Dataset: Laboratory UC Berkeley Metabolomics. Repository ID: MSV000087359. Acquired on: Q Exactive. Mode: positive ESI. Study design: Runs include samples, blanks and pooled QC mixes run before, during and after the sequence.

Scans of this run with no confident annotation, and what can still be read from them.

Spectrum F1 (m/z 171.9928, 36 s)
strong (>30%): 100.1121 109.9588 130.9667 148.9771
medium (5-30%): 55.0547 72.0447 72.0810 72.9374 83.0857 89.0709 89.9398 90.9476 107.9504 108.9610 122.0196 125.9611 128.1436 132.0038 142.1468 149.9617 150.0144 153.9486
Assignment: Likely inorganic or metal-containing ion.

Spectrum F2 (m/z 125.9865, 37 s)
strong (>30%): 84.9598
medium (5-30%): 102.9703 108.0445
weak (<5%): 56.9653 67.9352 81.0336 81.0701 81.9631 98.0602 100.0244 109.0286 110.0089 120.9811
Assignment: Probably not a sample metabolite as such: calcium adduct ion, CaC3H4NO2+.

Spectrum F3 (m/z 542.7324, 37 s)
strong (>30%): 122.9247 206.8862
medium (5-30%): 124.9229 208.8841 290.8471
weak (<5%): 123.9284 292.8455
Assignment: Likely inorganic or metal-containing ion. A better scan would help confirm this.

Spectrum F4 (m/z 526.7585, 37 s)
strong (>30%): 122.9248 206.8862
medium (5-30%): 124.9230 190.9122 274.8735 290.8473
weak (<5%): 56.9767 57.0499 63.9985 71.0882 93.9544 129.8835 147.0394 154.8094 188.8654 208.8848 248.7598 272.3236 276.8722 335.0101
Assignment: Likely inorganic or metal-containing ion.

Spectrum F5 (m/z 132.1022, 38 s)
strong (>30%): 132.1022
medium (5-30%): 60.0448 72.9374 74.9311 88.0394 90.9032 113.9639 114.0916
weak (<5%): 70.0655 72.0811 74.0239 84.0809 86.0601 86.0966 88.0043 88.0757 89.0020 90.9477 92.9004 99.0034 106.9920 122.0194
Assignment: Likely formula C6H13NO2 ([M+H]+, ion C6H14NO2+).
Annotated peaks: 60.0448 = C2H6NO+ (C4H8O lost); 70.0655 = C4H8N+ (C2H6O2 lost); 72.0811 = C4H10N+ (C2H4O2 lost); 74.0239 = C2H4NO2+ (C4H10 lost); 84.0809 = C5H10N+ (CH4O2 lost); 86.0601 = C4H8NO+ (C2H6O lost); 86.0966 = C5H12N+ (CH2O2 lost); 88.0394 = C3H6NO2+ (C3H8 lost); 88.0757 = C4H10NO+ (C2H4O lost); 114.0916 = C6H12NO+ (H2O lost); 132.1022 = C6H14NO2+ (precursor)

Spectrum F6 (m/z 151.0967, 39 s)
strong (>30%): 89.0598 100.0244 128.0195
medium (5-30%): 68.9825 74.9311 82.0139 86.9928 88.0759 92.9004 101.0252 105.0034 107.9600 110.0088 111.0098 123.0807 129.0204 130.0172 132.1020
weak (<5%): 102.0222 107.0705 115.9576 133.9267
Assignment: Ion formula C6H15O4+; adduct and structure open. Some main peaks are unassigned, so the spectrum may be mixed.

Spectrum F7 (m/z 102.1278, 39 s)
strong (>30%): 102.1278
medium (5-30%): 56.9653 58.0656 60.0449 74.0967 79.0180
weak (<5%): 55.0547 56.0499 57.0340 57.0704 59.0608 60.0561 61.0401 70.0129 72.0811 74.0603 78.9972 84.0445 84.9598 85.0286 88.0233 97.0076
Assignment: [M+H]+ of C6H15N; best candidate, uncertain: Triethylamine, CCN(CC)CC.

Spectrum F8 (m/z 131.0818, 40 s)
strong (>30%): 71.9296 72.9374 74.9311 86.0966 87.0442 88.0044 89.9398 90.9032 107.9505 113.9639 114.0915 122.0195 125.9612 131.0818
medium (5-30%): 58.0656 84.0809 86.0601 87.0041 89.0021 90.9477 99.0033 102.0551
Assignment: Best ion formula, uncertain: C5H11N2O2+. May be an in-source fragment. Some main peaks are unassigned, so the spectrum may be mixed.
